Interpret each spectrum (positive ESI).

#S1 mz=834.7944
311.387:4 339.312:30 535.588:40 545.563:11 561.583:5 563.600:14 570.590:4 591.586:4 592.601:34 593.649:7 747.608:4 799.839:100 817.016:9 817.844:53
Ion formula C53H104NO5+; adduct and structure open. A better scan would help confirm this. Observed at 1689 s.

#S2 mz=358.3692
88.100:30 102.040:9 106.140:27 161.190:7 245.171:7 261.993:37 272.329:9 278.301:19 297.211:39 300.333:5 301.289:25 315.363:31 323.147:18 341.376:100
Ion formula probably C22H48NO2+. Observed at 1691 s.

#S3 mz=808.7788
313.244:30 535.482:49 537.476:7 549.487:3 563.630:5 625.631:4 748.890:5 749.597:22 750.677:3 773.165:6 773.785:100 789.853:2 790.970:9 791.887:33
Ion formula probably C51H102NO5+. Some main peaks are unassigned, so the spectrum may be mixed. Observed at 1688 s.

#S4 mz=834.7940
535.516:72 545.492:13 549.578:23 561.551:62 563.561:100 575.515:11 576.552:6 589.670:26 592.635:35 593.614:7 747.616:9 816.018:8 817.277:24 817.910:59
Ion formula probably C53H104NO5+. Observed at 1710 s.

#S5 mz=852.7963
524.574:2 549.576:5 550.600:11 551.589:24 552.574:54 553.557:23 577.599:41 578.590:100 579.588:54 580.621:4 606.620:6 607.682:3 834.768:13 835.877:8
Ion formula probably C53H104NO6+. The selected precursor is its M+2 isotope peak. Confidence 0.64. Observed at 1694 s.

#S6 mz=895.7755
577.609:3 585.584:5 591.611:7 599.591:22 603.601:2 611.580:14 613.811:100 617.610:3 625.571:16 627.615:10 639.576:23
Ion formula C56H104NaO6+; adduct and structure open. A better scan would help confirm this. Observed at 1707 s.

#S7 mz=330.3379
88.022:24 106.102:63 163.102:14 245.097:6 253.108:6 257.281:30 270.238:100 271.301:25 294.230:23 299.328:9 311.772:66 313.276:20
Ion formula C20H44NO2+; adduct and structure open. Some main peaks are unassigned, so the spectrum may be mixed. Observed at 1706 s.

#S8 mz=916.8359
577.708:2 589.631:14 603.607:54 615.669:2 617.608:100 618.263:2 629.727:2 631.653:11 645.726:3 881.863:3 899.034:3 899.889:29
Ion formula probably C58H110NO6+. Observed at 1707 s.

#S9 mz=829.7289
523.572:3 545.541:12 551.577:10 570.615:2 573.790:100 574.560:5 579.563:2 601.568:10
Ion formula C51H98NaO6+; adduct and structure open. A better scan would help confirm this. Some main peaks are unassigned, so the spectrum may be mixed. Observed at 1698 s.

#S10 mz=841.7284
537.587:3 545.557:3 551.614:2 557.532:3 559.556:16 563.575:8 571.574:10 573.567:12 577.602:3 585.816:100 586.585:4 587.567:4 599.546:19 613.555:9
Ion formula C52H98NaO6+; adduct and structure open. A better scan would help confirm this. Some main peaks are unassigned, so the spectrum may be mixed. Observed at 1681 s.

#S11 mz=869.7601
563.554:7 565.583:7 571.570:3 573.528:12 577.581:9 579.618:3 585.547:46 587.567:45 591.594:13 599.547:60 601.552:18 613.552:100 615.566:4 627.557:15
Ion formula probably C56H101O6+. A better scan would help confirm this. Observed at 1709 s.

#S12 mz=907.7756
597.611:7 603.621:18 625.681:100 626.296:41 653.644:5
Ion formula C57H104NaO6+; adduct and structure open. A better scan would help confirm this. Observed at 1691 s.

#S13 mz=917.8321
589.455:5 590.591:14[C39H76NO2+] 603.488:26[C37H65NO5+•] 604.625:48 617.560:46 618.568:88[C36H76NO6+] 631.605:6[C42H79O3+] 632.581:9 633.579:4[C36H77N2O6+] 635.615:5 882.855:4 899.873:4 900.796:45 917.833:100[precursor]
Ion formula probably C57H109N2O6+. Another ion of the same compound would help confirm this. Confidence 0.79. Observed at 1703 s.

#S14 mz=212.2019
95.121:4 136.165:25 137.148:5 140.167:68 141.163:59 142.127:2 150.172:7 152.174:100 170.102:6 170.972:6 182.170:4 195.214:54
Ion formula probably C13H26NO+. A better scan would help confirm this. Some main peaks are unassigned, so the spectrum may be mixed. Observed at 1676 s.

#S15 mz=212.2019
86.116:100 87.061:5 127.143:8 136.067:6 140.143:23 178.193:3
Ion formula probably C13H26NO+. Some main peaks are unassigned, so the spectrum may be mixed. Observed at 1701 s.

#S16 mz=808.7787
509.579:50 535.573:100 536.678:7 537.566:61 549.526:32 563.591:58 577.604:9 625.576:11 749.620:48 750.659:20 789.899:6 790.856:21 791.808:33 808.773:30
Ion formula probably C51H102NO5+. Observed at 1711 s.

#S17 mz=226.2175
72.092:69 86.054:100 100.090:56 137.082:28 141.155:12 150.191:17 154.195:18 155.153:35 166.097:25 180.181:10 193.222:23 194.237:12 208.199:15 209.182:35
Ion formula probably C14H28NO+. A better scan would help confirm this. Some main peaks are unassigned, so the spectrum may be mixed. Observed at 1685 s.

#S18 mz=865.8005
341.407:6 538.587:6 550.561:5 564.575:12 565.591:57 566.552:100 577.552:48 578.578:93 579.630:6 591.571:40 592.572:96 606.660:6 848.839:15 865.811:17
Ion formula probably C53H105N2O6+. A better scan would help confirm this. Observed at 1699 s.

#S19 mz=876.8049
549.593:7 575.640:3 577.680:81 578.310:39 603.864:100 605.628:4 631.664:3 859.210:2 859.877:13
Ion formula probably C55H106NO6+. Some main peaks are unassigned, so the spectrum may be mixed. Observed at 1690 s.

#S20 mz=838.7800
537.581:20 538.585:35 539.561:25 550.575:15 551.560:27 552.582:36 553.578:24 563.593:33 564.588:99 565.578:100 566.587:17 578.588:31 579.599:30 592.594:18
Ion formula probably C52H102NO6+. The selected precursor is its M+2 isotope peak. Observed at 1684 s.

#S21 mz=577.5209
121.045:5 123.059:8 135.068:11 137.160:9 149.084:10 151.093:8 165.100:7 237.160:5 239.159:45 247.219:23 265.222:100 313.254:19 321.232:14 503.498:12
Ion formula probably C37H69O4+. A better scan would help confirm this. Some main peaks are unassigned, so the spectrum may be mixed. Observed at 1696 s.

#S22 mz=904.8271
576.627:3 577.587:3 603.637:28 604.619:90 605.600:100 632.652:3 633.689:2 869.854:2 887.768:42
Ion formula C57H108NO6+; adduct and structure open. The selected precursor is its M+2 isotope peak. Observed at 1693 s.

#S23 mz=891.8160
591.595:7 592.643:10[C40H82NO+] 604.779:4 605.700:100[C43H89+] 609.777:4 875.004:4
Ion formula probably C55H107N2O6+. Another ion of the same compound would help confirm this. Confidence 0.67. Observed at 1695 s.

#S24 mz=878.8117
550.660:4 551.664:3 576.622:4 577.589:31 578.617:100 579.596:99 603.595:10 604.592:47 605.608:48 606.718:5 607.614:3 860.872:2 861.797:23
Ion formula probably C55H106NO6+. The selected precursor is its M+2 isotope peak. Observed at 1693 s.

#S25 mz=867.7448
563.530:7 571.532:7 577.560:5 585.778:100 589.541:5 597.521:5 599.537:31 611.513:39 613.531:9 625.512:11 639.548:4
Ion formula C54H100NaO6+; adduct and structure open. A better scan would help confirm this. Observed at 1680 s.

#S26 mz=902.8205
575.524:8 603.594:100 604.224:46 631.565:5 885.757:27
Ion formula C57H108NO6+; adduct and structure open. A better scan would help confirm this. Observed at 1689 s.

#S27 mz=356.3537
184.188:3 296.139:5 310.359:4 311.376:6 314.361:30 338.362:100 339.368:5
Ion formula probably C22H46NO2+. Some main peaks are unassigned, so the spectrum may be mixed. Observed at 1676 s.

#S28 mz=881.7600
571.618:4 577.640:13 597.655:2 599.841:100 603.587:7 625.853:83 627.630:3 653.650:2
Ion formula C55H102NaO6+; adduct and structure open. A better scan would help confirm this. Some main peaks are unassigned, so the spectrum may be mixed. Observed at 1691 s.

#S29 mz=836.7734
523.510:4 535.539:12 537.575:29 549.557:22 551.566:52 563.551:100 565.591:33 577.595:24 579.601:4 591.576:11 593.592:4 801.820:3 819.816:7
Ion formula probably C52H102NO6+. Observed at 1687 s.

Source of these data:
Organism: Homo sapiens
MS platform: LTQ Orbitrap Velos
Preparation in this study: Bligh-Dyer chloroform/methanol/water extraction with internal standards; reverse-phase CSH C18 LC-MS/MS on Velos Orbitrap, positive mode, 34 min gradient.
Run details: treatment: viral protein orf9b plasmid; time: 48 h; strain: HEK293T; material: cells
Title: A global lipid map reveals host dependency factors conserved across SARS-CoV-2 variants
Tags: SARS-CoV-2, coronavirus, COVID-19, lipidomics, triacylglycerol, lipid droplets
